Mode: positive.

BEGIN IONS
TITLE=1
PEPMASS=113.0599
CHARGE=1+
113.060 100 C6H9O2+ (precursor)
69.034 57 C4H5O+
67.055 6 C5H7+
107.125 3
55.055 3 C4H7+
END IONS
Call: Likely formula C6H8O2 ([M+H]+, ion C6H9O2+). It comes off at 4.5 min.
Chance of each structure for C6H8O2 [M+H]+: 4-ethenoxybut-3-en-2-one, C=COC=CC(C)=O, p=0.09 | 4-ethenoxybut-2-enal, C=COCC=CC=O, p=0.07 | 4,6-dioxatricyclo[3.3.0.02,8]octane, C1OC2OCC3C1C23, p=0.06 | none of these, p=0.78

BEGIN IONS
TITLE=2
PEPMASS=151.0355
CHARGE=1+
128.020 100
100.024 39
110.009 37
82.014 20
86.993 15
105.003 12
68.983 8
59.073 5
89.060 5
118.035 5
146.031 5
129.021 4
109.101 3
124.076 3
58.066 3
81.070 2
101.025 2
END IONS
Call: Probably not a sample metabolite as such: magnesium adduct ion, MgC5H7N2O2+. It comes off at 4.9 min.

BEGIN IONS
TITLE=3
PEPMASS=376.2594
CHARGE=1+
376.260 100 C21H34N3O3+ (precursor)
302.187 17 C17H24N3O2+
293.186 12 C16H25N2O3+
209.129 6 C11H17N2O2+
303.191 6
57.071 5 C4H9+ (*C(C)(C)C)
292.202 5 C16H26N3O2+ (*Nc1cc(NC(=O)C(C)(C)C)cc(NC(=O)C(C)(C)C)c1)
294.188 5
358.249 2 C21H32N3O2+
275.175 2 C16H23N2O2+ (*c1cc(NC(=O)C(C)(C)C)cc(NC(=O)C(C)(C)C)c1)
219.113 2 C12H15N2O2+
359.254 1
210.112 1 C11H16NO3+
161.976 1
292.280 1
74.028 1
50.917 1
END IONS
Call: Likely CC(C)(C)C(=O)Nc1cc(NC(=O)C(C)(C)C)cc(NC(=O)C(C)(C)C)c1 (C21H33N3O3, [M+H]+). It comes off at 4.9 min.
Chance of each structure for C21H33N3O3 [M+H]+: CC(C)(C)C(=O)Nc1cc(NC(=O)C(C)(C)C)cc(NC(=O)C(C)(C)C)c1, p=0.76 | none of these, p=0.24

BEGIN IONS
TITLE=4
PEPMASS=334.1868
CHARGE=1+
97.065 100 C6H9O+
113.060 63 C6H9O2+
149.060 47 C9H9O2+
101.060 43 C5H9O2+
115.076 39 C6H11O2+
99.044 33 C5H7O2+
109.065 33 C7H9O+
111.081 31 C7H11O+
150.063 30
95.086 26 C7H11+
123.080 20
125.060 18 C7H9O2+
111.044 17 C6H7O2+
169.086 17 C9H13O3+
59.050 17 C3H7O+
85.029 17 C4H5O2+
69.070 16 C5H9+
139.076 16 C8H11O2+
57.034 15 C3H5O+
93.070 15 C7H9+
131.071 15 C6H11O3+
81.070 13 C6H9+
55.055 13 C4H7+
121.102 13 C9H13+
107.086 12 C8H11+
71.049 10 C4H7O+
79.055 10 C6H7+
67.055 9 C5H7+
END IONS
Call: Likely formula C15H24O7 ([M+NH4]+, ion C15H28NO7+). It comes off at 4.5 min.
Chance of each structure for C15H24O7 [M+NH4]+: CC1(C)OCC(C2OC(C)(C)OC2C2OC(C)(C)OC2=O)O1, p=0.11 | none of these, p=0.89

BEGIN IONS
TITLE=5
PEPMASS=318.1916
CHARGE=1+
113.060 100 C6H9O2+
97.065 55 C6H9O+
123.081 50
99.044 35 C5H7O2+
111.081 32 C7H11O+
101.060 29 C5H9O2+
55.055 26 C4H7+
107.086 25 C8H11+
115.076 24 C6H11O2+
69.070 22 C5H9+
95.086 22 C7H11+
121.102 21 C9H13+
109.065 17 C7H9O+
57.034 15 C3H5O+
83.086 14 C6H11+
169.086 14 C9H13O3+
59.050 13 C3H7O+
99.080 13 C6H11O+
149.096 13 C10H13O+
125.060 12 C7H9O2+
67.055 12 C5H7+
95.049 11 C6H7O+
93.070 10 C7H9+
139.076 10 C8H11O2+
127.076 9 C7H11O2+
137.097 9 C9H13O+
114.063 8
81.070 8 C6H9+
END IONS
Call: Likely formula C15H24O6 ([M+NH4]+, ion C15H28NO6+). It comes off at 4.4 min.

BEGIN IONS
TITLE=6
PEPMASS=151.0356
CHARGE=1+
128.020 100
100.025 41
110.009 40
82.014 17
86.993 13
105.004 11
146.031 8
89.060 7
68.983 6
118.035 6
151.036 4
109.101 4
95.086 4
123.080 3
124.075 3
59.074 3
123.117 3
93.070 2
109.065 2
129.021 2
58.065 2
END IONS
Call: Probably not a sample metabolite as such: magnesium adduct ion, MgC5H7N2O2+. It comes off at 4.5 min.

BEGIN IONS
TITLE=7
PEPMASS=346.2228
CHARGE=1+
99.044 100 C5H7O2+
97.065 92 C6H9O+
111.081 50 C7H11O+
113.060 49 C6H9O2+
123.081 44
95.086 29 C7H11+
101.060 29 C5H9O2+
69.070 25 C5H9+
115.076 25 C6H11O2+
71.050 22 C4H7O+
169.086 20 C9H13O3+
59.050 18 C3H7O+
55.055 18 C4H7+
83.086 17 C6H11+
93.070 16 C7H9+
57.034 13 C3H5O+
149.060 12 C9H9O2+
165.091 12 C10H13O2+
109.101 11 C8H13+
119.086 11 C9H11+
98.984 10
125.096 10 C8H13O+
67.055 10 C5H7+
107.085 10 C8H11+
139.076 10 C8H11O2+
123.117 10 C9H15+
121.102 9 C9H13+
137.096 9 C9H13O+
END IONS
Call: Likely formula C17H28O6 ([M+NH4]+, ion C17H32NO6+). It comes off at 4.9 min.

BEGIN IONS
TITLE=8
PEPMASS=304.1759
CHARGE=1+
113.060 100 C6H9O2+
115.076 51 C6H11O2+
97.065 40 C6H9O+
114.063 24
101.060 21 C5H9O2+
123.081 21
111.081 15 C7H11O+
99.044 12 C5H7O2+
109.102 10 C8H13+
183.102 10 C10H15O3+
169.087 10 C9H13O3+
69.070 10 C5H9+
67.055 9 C5H7+
95.086 9 C7H11+
109.065 9 C7H9O+
195.857 8
111.045 7 C6H7O2+
79.054 7 C6H7+
END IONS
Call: Likely formula C14H22O6 ([M+NH4]+, ion C14H26NO6+). It comes off at 4.5 min.

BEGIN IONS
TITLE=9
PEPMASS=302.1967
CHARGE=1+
113.060 100 C6H9O2+
127.076 19 C7H11O2+
99.044 19 C5H7O2+
169.087 17 C9H13O3+
97.065 14 C6H9O+
123.081 13
101.060 12 C5H9O2+
121.102 11 C9H13+
99.080 10 C6H11O+
109.065 9 C7H9O+
107.086 8 C8H11+
95.086 8 C7H11+
125.060 7 C7H9O2+
139.112 7 C9H15O+
167.107 6 C10H15O2+
111.081 6 C7H11O+
183.103 6 C10H15O3+
114.063 5
123.117 5 C9H15+
111.044 5 C6H7O2+
165.091 5 C10H13O2+
115.075 5 C6H11O2+
103.040 5 C4H7O3+
124.084 5
57.034 5 C3H5O+
149.097 4 C10H13O+
81.070 4 C6H9+
83.086 4 C6H11+
END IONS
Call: Likely formula C15H24O5 ([M+NH4]+, ion C15H28NO5+). It comes off at 4.5 min.

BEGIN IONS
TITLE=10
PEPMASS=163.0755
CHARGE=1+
105.034 100 C7H5O+
163.076 32 C10H11O2+ (precursor)
116.071 29
121.102 6
145.102 5
60.984 3
END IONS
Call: Likely formula C10H10O2 ([M+H]+, ion C10H11O2+). It comes off at 4.5 min.
Chance of each structure for C10H10O2 [M+H]+: Allyl benzoate, C=CCOC(=O)c1ccccc1, p=0.25 | 1-hexa-1,3,5-triynoxybutan-2-ol, C#CC#CC#COCC(O)CC, p=0.14 | 3-methyl-2,4-benzodioxepine, CC1OC=c2ccccc2=CO1, p=0.11 | none of these, p=0.50

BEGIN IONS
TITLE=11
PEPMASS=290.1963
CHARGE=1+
169.086 100
127.076 36 C7H11O2+
101.060 32 C5H9O2+
121.101 22 C9H13+
97.065 21 C6H9O+
123.081 18
109.065 17 C7H9O+
227.129 16 C12H19O4+
167.107 16
139.113 14 C9H15O+
113.060 13 C6H9O2+
95.086 13 C7H11+
111.044 13 C6H7O2+
99.044 10 C5H7O2+
115.076 8 C6H11O2+
111.081 8 C7H11O+
170.090 7
185.118 7 C10H17O3+
109.101 7 C8H13+
255.124 6
85.065 6 C5H9O+
123.117 6 C9H15+
125.061 6 C7H9O2+
81.070 6 C6H9+
219.102 6
191.107 5 C12H15O2+
214.172 5
105.942 5
END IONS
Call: Likely formula C14H24O5 ([M+NH4]+, ion C14H28NO5+). It comes off at 4.4 min.

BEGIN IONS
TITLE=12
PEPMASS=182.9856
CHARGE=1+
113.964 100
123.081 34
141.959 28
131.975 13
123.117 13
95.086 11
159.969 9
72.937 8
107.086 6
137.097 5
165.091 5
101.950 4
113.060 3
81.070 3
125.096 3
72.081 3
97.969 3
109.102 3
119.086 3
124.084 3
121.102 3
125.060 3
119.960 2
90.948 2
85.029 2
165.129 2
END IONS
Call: Probably not a sample metabolite as such: iron adduct ion, FeC5H7N2O2+. It comes off at 4.5 min.

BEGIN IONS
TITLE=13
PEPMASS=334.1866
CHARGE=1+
123.081 100
97.065 96 C6H9O+
101.060 90 C5H9O2+
115.076 88 C6H11O2+
109.065 42 C7H9O+
99.044 33 C5H7O2+
95.086 30 C7H11+
125.060 28 C7H9O2+
169.086 25 C9H13O3+
59.050 20 C3H7O+
73.065 14 C4H9O+
113.060 12 C6H9O2+
121.102 12 C9H13+
115.068 12
83.049 11 C5H7O+
85.029 11 C4H5O2+
69.070 11 C5H9+
139.075 10 C8H11O2+
57.034 9 C3H5O+
99.080 9 C6H11O+
111.081 9 C7H11O+
109.101 8 C8H13+
127.076 8 C7H11O2+
145.050 8 C6H9O4+
107.086 8 C8H11+
137.096 8 C9H13O+
85.065 8 C5H9O+
67.055 8 C5H7+
END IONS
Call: Likely formula C15H24O7 ([M+NH4]+, ion C15H28NO7+). It comes off at 5.0 min.

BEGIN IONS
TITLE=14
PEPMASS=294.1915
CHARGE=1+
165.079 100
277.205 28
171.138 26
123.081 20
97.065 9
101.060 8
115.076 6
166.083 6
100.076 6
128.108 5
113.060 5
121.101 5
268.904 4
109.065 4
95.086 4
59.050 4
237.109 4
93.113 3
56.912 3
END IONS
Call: Ion formula probably C13H28NO6+. The call may need more than this one scan. Some main peaks are unassigned, so the spectrum may be mixed. It comes off at 4.4 min.

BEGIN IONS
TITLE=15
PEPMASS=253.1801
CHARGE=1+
149.133 100 C11H17+
109.101 41 C8H13+
177.128 39 C12H17O+
121.102 30 C9H13+
253.181 27 C15H25O3+ (precursor)
159.117 22 C12H15+
137.097 19 C9H13O+
123.081 19
85.029 14 C4H5O2+
111.081 13 C7H11O+
123.042 13
109.065 13 C7H9O+
195.139 13 C12H19O2+
167.144 13 C11H19O+
107.086 11 C8H11+
123.117 11 C9H15+
135.117 11 C10H15+
177.092 10
119.086 9 C9H11+
175.112 9 C12H15O+
95.086 9 C7H11+
153.091 7 C9H13O2+
150.136 6
235.136 6
217.161 6
113.060 6 C6H9O2+
193.159 6 C13H21O+
199.150 6 C15H19+
END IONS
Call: Likely formula C15H24O3 ([M+H]+, ion C15H25O3+). It comes off at 4.4 min.

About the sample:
Organism: Homo sapiens
Acquired on: Q Exactive
Preparation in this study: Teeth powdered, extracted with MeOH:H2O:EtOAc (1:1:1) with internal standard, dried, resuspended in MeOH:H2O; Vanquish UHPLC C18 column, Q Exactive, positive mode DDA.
Material: tooth crown (enamel and dentin)
Method: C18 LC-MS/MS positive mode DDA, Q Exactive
Treatment: no bleaching (control)
Data set: phase 3 300 human teeth samples
